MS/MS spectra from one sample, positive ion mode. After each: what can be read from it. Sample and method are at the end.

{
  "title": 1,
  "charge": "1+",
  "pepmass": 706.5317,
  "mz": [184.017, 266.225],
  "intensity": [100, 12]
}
Best ion formula, uncertain: C38H77NO8P+. A better scan would help confirm this. Retention time: 53.3 min.

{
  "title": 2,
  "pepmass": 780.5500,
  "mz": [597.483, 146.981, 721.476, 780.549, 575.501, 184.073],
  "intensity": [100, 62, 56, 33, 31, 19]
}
Mass differences fit C3H9N to 721.476. C42H80NNaO8P+; most likely C42H80NO8P as [M+Na]+. No structure assigned. Likely class: Glycerophospholipids. (p = 0.83). Retention time: 50.2 min.

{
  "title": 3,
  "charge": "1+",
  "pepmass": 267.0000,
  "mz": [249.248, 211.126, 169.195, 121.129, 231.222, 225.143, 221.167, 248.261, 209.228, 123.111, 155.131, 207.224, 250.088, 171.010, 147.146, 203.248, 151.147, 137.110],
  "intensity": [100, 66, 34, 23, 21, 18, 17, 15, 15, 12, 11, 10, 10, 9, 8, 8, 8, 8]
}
Unknown. Retention time: 52.1 min.

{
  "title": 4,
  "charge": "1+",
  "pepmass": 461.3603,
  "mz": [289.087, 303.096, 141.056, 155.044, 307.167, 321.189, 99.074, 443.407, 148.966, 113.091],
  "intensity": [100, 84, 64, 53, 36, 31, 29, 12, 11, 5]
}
Best ion formula, uncertain: C29H49O4+. A better scan would help confirm this. Much of the strong signal is not assigned to this ion. Retention time: 51.8 min.

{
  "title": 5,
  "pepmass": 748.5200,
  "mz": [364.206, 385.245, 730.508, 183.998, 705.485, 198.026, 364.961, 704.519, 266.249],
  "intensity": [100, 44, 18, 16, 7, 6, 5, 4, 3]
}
Not annotated. Retention time: 53.3 min.

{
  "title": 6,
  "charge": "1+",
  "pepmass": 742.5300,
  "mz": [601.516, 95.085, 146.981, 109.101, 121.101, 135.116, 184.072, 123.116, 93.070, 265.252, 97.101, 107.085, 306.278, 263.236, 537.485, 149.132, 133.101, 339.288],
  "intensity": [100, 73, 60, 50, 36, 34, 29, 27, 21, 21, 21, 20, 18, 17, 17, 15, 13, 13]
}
Fragments with one fitting formula: 135.116 C10H15+, 123.116 C9H15+, 121.101 C9H13+, 109.101 C8H13+, 107.085 C8H11+, 97.101 C7H13+, 95.085 C7H11+, 93.070 C7H9+. Formula candidates: C39H78NNaO8P+ (100% of fragment height). Retention time: 51.1 min.

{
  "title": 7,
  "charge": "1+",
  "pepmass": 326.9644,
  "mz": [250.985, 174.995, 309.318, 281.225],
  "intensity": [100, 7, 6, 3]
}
Not annotated. Retention time: 52.1 min.

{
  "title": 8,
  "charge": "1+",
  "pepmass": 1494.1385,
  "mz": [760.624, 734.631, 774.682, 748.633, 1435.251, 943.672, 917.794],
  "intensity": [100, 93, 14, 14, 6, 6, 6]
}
Best ion formula, uncertain: C80H164N2NaO16P2+. This ion alone may not settle the call. Much of the strong signal is not assigned to this ion. Retention time: 53.8 min.

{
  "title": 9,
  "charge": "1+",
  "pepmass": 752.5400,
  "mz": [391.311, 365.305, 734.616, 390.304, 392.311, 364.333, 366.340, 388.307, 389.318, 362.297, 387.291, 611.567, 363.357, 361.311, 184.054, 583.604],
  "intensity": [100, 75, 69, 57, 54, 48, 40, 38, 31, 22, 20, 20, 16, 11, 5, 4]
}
Best ion formula, uncertain: C39H79NO10P+. (p = 0.59). Retention time: 52.8 min.

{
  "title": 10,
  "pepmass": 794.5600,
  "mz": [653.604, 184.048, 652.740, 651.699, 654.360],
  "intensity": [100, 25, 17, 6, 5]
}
Best ion formula, uncertain: C45H79NO8P+. What was isolated is the M+2 isotope of that ion. Retention time: 53.5 min.

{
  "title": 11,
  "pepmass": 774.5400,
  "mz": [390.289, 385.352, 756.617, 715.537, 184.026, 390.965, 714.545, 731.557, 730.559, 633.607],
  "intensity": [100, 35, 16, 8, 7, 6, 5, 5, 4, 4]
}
Ion formula C45H77NO7P+; adduct and structure open. Likely class: Glycerophospholipids. A better scan would help confirm this. (p = 0.97). Retention time: 53.0 min.

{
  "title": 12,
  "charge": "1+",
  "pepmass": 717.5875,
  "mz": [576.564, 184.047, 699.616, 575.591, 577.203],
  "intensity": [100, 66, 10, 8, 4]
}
Formula candidates: C40H82N2O6P+ (69% of fragment height). Retention time: 50.4 min.

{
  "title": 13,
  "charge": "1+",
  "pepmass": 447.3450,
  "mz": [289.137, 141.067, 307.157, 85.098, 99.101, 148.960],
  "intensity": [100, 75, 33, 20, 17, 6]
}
Best ion formula, uncertain: C28H47O4+. Much of the strong signal is not assigned to this ion. Retention time: 51.0 min.

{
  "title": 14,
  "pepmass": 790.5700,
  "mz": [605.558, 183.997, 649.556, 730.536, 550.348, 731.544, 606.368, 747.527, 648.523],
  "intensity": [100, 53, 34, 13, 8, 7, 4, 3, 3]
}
Best ion formula, uncertain: C46H81NO7P+. A better scan would help confirm this. Retention time: 52.2 min.

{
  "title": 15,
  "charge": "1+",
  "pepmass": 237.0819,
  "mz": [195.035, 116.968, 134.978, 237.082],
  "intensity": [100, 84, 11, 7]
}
Likely calcium adduct ion: CaC8H21O3S+. (p = 0.93). Retention time: 51.8 min.

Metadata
Sample origin: Mus musculus
Instrument: LTQ Orbitrap Velos
Study design: Mouse lungs were collected after infection with wild-type H7N9 influenza virus, mutant H7N9 viruses or mock inoculum. Lipidomics was measured at 1, 2, 4 and 7 days post infection to follow the host lipid response over time.
Material: lung
Method: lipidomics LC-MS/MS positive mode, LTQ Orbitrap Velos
Time: 2 days
Project: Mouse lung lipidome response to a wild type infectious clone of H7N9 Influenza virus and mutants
Tags: omics, lipidomics, H7N9
MassIVE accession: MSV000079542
